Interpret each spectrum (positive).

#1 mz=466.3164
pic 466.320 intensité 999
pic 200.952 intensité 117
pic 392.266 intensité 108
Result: Best ion formula, uncertain: C26H44NO6+. This ion alone may not settle the call. It comes off at 8.3 min.

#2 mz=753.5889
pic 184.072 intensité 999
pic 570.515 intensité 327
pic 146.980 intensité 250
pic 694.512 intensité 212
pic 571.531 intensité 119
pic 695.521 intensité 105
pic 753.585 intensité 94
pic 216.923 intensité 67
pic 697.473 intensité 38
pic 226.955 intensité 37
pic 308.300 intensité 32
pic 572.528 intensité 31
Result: Best ion formula, uncertain: C41H83N2NaO6P+. Estimated probability 0.81. It comes off at 8.4 min.
Peaks:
- 694.512: C38H74NNaO6P+ loss of C3H9N
- 753.585: C41H83N2NaO6P+ precursor

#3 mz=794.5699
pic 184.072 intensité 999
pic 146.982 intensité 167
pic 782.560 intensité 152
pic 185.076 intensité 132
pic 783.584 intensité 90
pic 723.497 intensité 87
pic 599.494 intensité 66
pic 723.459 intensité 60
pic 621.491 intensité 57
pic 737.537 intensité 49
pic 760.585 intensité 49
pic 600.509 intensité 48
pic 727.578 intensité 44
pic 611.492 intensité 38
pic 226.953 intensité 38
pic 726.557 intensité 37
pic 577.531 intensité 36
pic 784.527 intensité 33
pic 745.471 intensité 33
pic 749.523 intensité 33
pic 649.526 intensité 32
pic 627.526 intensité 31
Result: Best ion formula, uncertain: C45H81NO8P+. It comes off at 8.1 min.
Peaks:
- 184.072: C5H15NO4P+
- 723.497: C41H72O8P+ loss of C4H9N

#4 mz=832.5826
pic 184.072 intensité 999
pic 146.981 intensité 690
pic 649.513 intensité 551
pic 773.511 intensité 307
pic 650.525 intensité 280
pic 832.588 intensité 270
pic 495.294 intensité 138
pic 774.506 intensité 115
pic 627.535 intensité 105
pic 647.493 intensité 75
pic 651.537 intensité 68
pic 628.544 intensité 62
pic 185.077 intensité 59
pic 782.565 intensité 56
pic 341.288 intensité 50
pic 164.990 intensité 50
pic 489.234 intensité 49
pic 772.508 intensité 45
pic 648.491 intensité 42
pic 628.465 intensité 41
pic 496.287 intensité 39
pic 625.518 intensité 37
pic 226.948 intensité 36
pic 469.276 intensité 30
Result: Best ion formula, uncertain: C46H84NNaO8P+. Class: Glycerophospholipids. Estimated probability 0.61. It comes off at 8.3 min.
Peaks:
- 146.981: C2H5NaO4P+
- 489.234: C25H39NaO6P+
- 773.511: C43H75NaO8P+ loss of C3H9N
- 774.506: C42H74NNaO8P+ loss of C4H10
- 832.588: C46H84NNaO8P+ precursor

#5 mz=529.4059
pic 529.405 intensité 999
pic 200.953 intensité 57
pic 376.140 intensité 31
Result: Best ion formula, uncertain: C30H57O7+. This ion alone may not settle the call. It comes off at 7.9 min.

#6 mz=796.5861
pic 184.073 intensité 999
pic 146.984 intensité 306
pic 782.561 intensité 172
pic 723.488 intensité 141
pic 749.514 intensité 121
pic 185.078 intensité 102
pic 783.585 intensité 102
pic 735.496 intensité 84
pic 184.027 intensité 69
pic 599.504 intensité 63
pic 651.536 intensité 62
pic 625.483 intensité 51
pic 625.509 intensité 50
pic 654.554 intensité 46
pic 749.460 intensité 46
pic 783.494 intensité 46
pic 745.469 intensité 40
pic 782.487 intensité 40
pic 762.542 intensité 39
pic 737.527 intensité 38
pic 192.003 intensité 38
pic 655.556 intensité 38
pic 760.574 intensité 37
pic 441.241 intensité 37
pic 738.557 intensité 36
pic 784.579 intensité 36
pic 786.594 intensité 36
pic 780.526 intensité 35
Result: Likely formula C45H82NO8P ([M+H]+, ion C45H83NO8P+). Estimated probability 0.82. It comes off at 8.6 min.
Peaks:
- 146.984: C4H4O4P+
- 184.073: C5H15NO4P+
- 599.504: C39H67O4+ loss of C6H16NO4P
- 625.483: C33H70O8P+ loss of C12H13N
- 654.554: C39H77NO4P+ loss of C6H6O4
- 723.488: C41H72O8P+ loss of C4H11N
- 782.561: C44H81NO8P+ loss of CH2

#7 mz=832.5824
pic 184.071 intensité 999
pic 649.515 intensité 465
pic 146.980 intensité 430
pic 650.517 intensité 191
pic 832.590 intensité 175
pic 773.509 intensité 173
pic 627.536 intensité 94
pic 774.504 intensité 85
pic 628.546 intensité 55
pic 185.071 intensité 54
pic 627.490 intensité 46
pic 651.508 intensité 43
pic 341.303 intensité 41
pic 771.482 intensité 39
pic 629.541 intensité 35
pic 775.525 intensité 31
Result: Best ion formula, uncertain: C46H84NNaO8P+. Estimated probability 0.61. It comes off at 7.8 min.
Peaks:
- 146.980: C2H5NaO4P+
- 341.303: C21H41O3+
- 773.509: C43H75NaO8P+ loss of C3H9N
- 774.504: C42H74NNaO8P+ loss of C4H10
- 832.590: C46H84NNaO8P+ precursor

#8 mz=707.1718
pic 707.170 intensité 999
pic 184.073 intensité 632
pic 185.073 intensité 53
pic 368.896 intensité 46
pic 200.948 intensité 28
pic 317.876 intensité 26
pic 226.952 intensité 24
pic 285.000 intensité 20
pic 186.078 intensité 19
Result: Likely siloxane background ion. This scan alone may not settle the call. Estimated probability 0.93. It comes off at 8.6 min.

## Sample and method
MS platform: maXis
Run details: method: positive mode LC-MS/MS, maXis; run type: blank
Study: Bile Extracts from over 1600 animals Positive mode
Tags: Bile Acids, Animals, Bile Salts
